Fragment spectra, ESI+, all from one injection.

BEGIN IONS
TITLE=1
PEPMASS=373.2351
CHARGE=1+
81.0702 3 C6H9+
93.0697 2 C7H9+
95.0853 4 C7H11+
105.0699 7 C8H9+
107.0857 3 C8H11+
109.1011 3 C8H13+
119.0855 2 C9H11+
121.1009 2 C9H13+
133.1014 3 C10H13+
135.1168 3 C10H15+
145.1013 7 C11H13+
147.1167 8 C11H15+
158.9055 2
159.1172 13 C12H15+
161.1321 2 C12H17+
173.1328 2 C13H17+
185.1317 2 C14H17+ loss of C7H17NaO4
199.1476 3 C15H19+ loss of C6H15NaO4
213.1644 3 C16H21+ loss of C5H13NaO4
247.1688 3 C16H23O2+ loss of C5H11NaO2
337.2531 10
355.2237 10 C21H32NaO3+ loss of H2O
355.2636 25
356.2681 2
373.2352 100 C21H34NaO4+ (precursor)
END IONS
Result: Ion formula probably C21H34NaO4+. Confidence 0.50. Elutes at 5.4 min.
Candidates for C21H34O4 [M+Na]+, with the chance of each: Tetrahydrocorticosterone, CC12CC(O)C3C(CCC4CC(O)CCC43C)C1CCC2C(=O)CO: 38%; not listed: 62%

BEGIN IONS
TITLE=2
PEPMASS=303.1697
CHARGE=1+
109.1012 9 C8H13+ loss of C9H10N2O3
121.1012 5 C9H13+ loss of C8H10N2O3
130.0279 4
133.1010 8 C10H13+ loss of C7H10N2O3
134.1049 4
137.0596 8 C8H9O2+ loss of C9H14N2O
147.1168 6 C11H15+ loss of C6H8N2O3
149.0962 5 C10H13O+ loss of C7H10N2O2
161.1328 5 C12H17+ loss of C5H6N2O3
180.1025 5 C10H14NO2+ loss of C7H9NO
256.2132 6
303.1697 100 C17H23N2O3+ (precursor)
END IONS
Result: Ion formula probably C17H23N2O3+. Confidence 0.62. Elutes at 5.4 min.
Candidates for C17H22N2O3 [M+H]+, with the chance of each: COc1ccc(C(C)Cn2cc[nH]c2=O)cc1OCC1CC1: 15%; not listed: 85%

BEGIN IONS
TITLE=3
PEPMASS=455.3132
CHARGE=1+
64.0224 3
87.9481 3
91.9099 4
93.0701 4 C7H9+
95.0856 6 C7H11+
107.0857 4 C8H11+
109.1016 5 C8H13+
121.1012 7 C9H13+
135.1172 5 C10H15+
138.0545 4
147.1169 4 C11H15+
149.0964 18 C10H13O+
177.0205 4
195.1179 3 C15H15+
241.9508 4
342.9864 4
413.2662 44 C24H38NaO4+ loss of C3H6
414.2702 44
455.3133 100 C27H44NaO4+ (precursor)
END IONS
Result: Ion formula probably C27H44NaO4+. This scan alone may not settle the call. Confidence 0.69. Elutes at 5.5 min.
Candidates for C27H44O4 [M+Na]+, with the chance of each: Calcitetrol, C=C1C(=CC=C2CCCC3(C)C2CCC3C(C)CCC(O)C(C)(C)O)CC(O)CC1O: 20%; not listed: 80%

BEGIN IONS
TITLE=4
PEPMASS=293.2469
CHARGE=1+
52.9655 5
55.0549 6 C4H7+
67.0546 51 C5H7+
69.0702 14 C5H9+
79.0544 7 C6H7+
81.0701 98 C6H9+
83.0857 8 C6H11+
95.0855 100 C7H11+ loss of C12H22O2
97.1005 6 C7H13+ loss of C12H20O2
107.0855 27 C8H11+ loss of C11H22O2
109.1012 49 C8H13+ loss of C11H20O2
119.0853 7 C9H11+ loss of C10H22O2
121.1012 12 C9H13+ loss of C10H20O2
123.1168 12 C9H15+ loss of C10H18O2
131.0856 7 C10H11+ loss of C9H22O2
133.1024 6
135.1164 8 C10H15+ loss of C9H18O2
137.1324 7 C10H17+ loss of C9H16O2
149.0963 9 C10H13O+ loss of C9H20O
149.1328 8 C11H17+ loss of C8H16O2
151.1123 10 C10H15O+ loss of C9H18O
151.1483 9 C11H19+ loss of C8H14O2
159.1169 6 C12H15+ loss of C7H18O2
168.1019 34
173.1321 7
243.2115 6 C18H27+ loss of CH6O2
261.2215 7 C18H29O+ loss of CH4O
293.2471 8 C19H33O2+ (precursor)
END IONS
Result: Tentatively the lipid FA 18:3 methyl ester (C19H32O2, [M+H]+). Confidence 0.58. Elutes at 5.5 min.

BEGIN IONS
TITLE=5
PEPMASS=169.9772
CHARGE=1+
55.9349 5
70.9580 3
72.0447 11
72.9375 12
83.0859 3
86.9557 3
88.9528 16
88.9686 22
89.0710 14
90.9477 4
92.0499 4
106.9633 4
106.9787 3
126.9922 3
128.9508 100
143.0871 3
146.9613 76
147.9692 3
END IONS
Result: Likely inorganic or metal-containing ion. Confidence 0.80. Elutes at 5.5 min.

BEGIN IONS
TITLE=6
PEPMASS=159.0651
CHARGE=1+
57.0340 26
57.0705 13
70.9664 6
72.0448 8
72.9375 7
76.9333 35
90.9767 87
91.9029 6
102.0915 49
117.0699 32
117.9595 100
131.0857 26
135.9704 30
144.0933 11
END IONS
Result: Likely inorganic or metal-containing ion. This scan alone may not settle the call. Confidence 0.78. Elutes at 5.5 min.

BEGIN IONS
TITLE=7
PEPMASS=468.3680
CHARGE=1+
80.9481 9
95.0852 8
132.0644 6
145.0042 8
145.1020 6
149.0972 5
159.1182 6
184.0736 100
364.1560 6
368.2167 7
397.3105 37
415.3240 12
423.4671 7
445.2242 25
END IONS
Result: Small ions: 145.1020 C11H13+, 95.0852 C7H11+. Formula: undetermined. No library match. Elutes at 5.5 min.

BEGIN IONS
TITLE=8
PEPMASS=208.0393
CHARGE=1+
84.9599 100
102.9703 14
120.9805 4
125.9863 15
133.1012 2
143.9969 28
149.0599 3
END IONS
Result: Likely calcium adduct ion: CaC7H10N3O2+. Confidence 0.80. Elutes at 5.5 min.

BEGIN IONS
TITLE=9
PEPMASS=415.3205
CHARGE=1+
57.0704 14 C4H9+
69.0703 27 C5H9+
81.0702 30 C6H9+
95.0856 40 C7H11+
97.1012 38 C7H13+
105.0701 25 C8H9+
107.0857 49 C8H11+
109.1015 32 C8H13+
119.0857 26 C9H11+
121.1012 32 C9H13+
133.1013 33 C10H13+
135.1166 26 C10H15+
145.1015 16 C11H13+
147.1164 55 C11H15+
159.1173 31 C12H15+
161.1326 37 C12H17+
173.1328 30 C13H17+
187.1478 15 C14H19+
213.1640 15 C16H21+
215.1801 15 C16H23+
241.1952 23 C18H25+ loss of C9H18O3
255.2102 33 C19H27+ loss of C8H16O3
273.2210 14 C19H29O+ loss of C8H14O2
287.2006 96 C19H27O2+ loss of C8H16O
297.2212 14 C21H29O+ loss of C6H14O2
315.2322 31 C21H31O2+ loss of C6H12O
397.3127 100
415.3229 76 C27H43O3+ (precursor)
END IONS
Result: Ion formula C27H43O3+; adduct and structure open. Class: Steroids and steroid derivatives. Confidence 1.00. Elutes at 5.5 min.

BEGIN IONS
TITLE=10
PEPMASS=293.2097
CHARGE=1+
55.0549 11 C4H7+
56.0864 8
60.0571 9
67.0547 66 C5H7+
81.0702 82 C6H9+
93.0700 14 C7H9+
95.0488 15 C6H7O+ loss of C12H22O2
95.0856 90 C7H11+ loss of C11H18O3
109.1016 19 C8H13+ loss of C10H16O3
137.1322 13 C10H17+ loss of C8H12O3
151.1123 20 C10H15O+ loss of C8H14O2
159.0396 100
168.1022 56
207.7775 13
275.1985 13
293.2092 98 C18H29O3+ (precursor)
END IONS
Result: Ion formula C18H29O3+; adduct and structure open. Confidence 0.97. Elutes at 5.5 min.

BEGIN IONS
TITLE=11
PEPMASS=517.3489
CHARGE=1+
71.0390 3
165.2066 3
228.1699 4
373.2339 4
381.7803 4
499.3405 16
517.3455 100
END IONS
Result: Mass differences fit H2O to 499.3405. Formula: undetermined. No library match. Elutes at 5.5 min.

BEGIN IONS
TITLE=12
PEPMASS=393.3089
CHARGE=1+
126.0525 71 C4H9NNaO2+
174.9490 7
268.2639 14 C17H34NO+ loss of C4H8NNaO2
290.2473 47 C19H32NO+ loss of C2H10NNaO2
299.2175 7
335.3040 70 C19H40N2NaO+ loss of C2H2O2
336.1492 8
393.3112 100 C21H42N2NaO3+ (precursor)
END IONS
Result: [M+Na]+ of C21H42N2O3; probably Myristamidopropyl betaine, CCCCCCCCCCCCCC(=O)NCCC[N+](C)(C)CC(=O)[O-] or a near isomer. Class: Carboxylic acids and derivatives. Confidence 0.74. Elutes at 5.5 min.
Candidates for C21H42N2O3 [M+Na]+, with the chance of each: Myristamidopropyl betaine, CCCCCCCCCCCCCC(=O)NCCC[N+](C)(C)CC(=O)[O-]: 74%; not listed: 26%

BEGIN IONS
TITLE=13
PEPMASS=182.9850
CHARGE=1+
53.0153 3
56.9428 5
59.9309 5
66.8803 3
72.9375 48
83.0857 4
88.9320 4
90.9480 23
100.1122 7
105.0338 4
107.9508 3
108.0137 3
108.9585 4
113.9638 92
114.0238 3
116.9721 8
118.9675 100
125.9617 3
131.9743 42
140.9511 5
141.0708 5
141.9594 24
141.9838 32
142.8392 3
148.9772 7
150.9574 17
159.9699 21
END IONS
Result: Likely inorganic or metal-containing ion. Confidence 0.80. Elutes at 5.6 min.

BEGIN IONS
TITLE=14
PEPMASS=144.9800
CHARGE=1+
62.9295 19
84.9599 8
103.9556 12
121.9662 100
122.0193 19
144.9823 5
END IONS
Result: Likely inorganic or metal-containing ion. Confidence 0.80. Elutes at 5.6 min.

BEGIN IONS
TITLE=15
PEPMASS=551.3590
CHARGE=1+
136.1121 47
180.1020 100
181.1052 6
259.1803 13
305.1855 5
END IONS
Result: Small ions: 136.1121 C9H14N+. Tentative formulas, best first: C32H47N4O4+ 0.19. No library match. Elutes at 5.6 min.

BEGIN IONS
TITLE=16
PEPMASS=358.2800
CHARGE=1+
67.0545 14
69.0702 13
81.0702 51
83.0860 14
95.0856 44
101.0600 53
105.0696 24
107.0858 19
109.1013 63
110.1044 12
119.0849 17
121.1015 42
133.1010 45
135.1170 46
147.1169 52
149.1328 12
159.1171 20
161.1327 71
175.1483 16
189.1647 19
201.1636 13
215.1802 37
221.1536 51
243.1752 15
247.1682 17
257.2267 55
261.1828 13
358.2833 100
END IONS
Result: Small ions: 149.1328 C11H17+, 147.1169 C11H15+, 135.1170 C10H15+, 133.1010 C10H13+, 121.1015 C9H13+, 109.1013 C8H13+, 107.0858 C8H11+, 105.0696 C8H9+, 101.0600 C5H9O2+, 95.0856 C7H11+, 83.0860 C6H11+, 81.0702 C6H9+, 69.0702 C5H9+, 67.0545 C5H7+. Formula: undetermined. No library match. Elutes at 5.6 min.

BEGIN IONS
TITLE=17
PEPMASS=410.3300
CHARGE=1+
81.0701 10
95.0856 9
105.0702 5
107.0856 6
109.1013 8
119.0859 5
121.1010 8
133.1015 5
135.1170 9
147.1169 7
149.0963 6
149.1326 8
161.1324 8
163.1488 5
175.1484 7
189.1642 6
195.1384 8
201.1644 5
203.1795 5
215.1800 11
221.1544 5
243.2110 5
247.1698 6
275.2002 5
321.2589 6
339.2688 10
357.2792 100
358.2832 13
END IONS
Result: Small ions: 163.1488 C12H19+, 161.1324 C12H17+, 149.1326 C11H17+, 149.0963 C10H13O+, 147.1169 C11H15+, 135.1170 C10H15+, 133.1015 C10H13+, 121.1010 C9H13+, 119.0859 C9H11+, 109.1013 C8H13+, 107.0856 C8H11+, 95.0856 C7H11+, 81.0701 C6H9+. Formula: undetermined. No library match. Elutes at 5.7 min.

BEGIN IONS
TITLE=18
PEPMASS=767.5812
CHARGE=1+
81.0702 7 C6H9+
95.0854 6 C7H11+
107.0856 4
109.1012 5 C8H13+
121.1014 5 C9H13+
133.1013 4 C10H13+
135.1169 8 C10H15+
147.1168 6 C11H15+
149.1326 5 C11H17+
161.1326 7 C12H17+
163.1479 4
167.1068 3
175.1485 6 C13H19+
181.1225 3
189.1643 6 C14H21+
195.1377 7 C12H19O2+
201.1640 3
215.1797 8 C16H23+
221.1536 6 C14H21O2+
229.1951 5 C17H25+
243.2105 5 C18H27+
247.1691 5 C16H23O2+
261.1842 3
275.2012 4 C18H27O2+
321.2583 6 C24H33+
339.2684 14 C24H35O+
357.2791 100 C24H37O2+
358.2821 13
END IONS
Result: [M+H]+ of C48H78O7; a weak lead is CC(CCC(=O)OC1CCC2(C)C(CCC3C2CC(O)C2(C)C(C(C)CCC(=O)O)CCC32)C1)C1CCC2C3CCC4CC(O)CCC4(C)C3CC(O)C12C or something close to it. Class: Steroids and steroid derivatives. Confidence 0.51. Elutes at 5.8 min.

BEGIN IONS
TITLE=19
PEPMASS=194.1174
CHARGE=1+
58.0656 18 C3H8N+ loss of C8H8O2
71.9522 24
107.0492 3 C7H7O+ loss of C4H9NO
111.9685 8
112.9669 3
112.9783 8
129.9789 3
130.9790 2
130.9890 11
135.0441 63 C8H7O2+ loss of C3H9N
147.1168 1
148.9772 2
194.1176 100 C11H16NO2+ (precursor)
END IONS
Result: C11H16NO2+; most likely C11H16NO2 as [M]+. No structure assigned. Confidence 0.81. Elutes at 5.8 min.
Candidates for C11H16NO2 [M]+, with the chance of each: (4-carboxyphenyl)methyl-trimethylazanium, C[N+](C)(C)Cc1ccc(C(=O)O)cc1: 48%; (3-carboxyphenyl)methyl-trimethylazanium, C[N+](C)(C)Cc1cccc(C(=O)O)c1: 3%; not listed: 49%

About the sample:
Species: Rattus norvegicus
Instrument: Q Exactive
Preparation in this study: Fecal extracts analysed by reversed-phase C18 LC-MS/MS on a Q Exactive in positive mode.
Material: feces
Treatment: prebiotic diet
Setting: normal light-dark cycle
Study: ONR Primary - Rat - fecal
MassIVE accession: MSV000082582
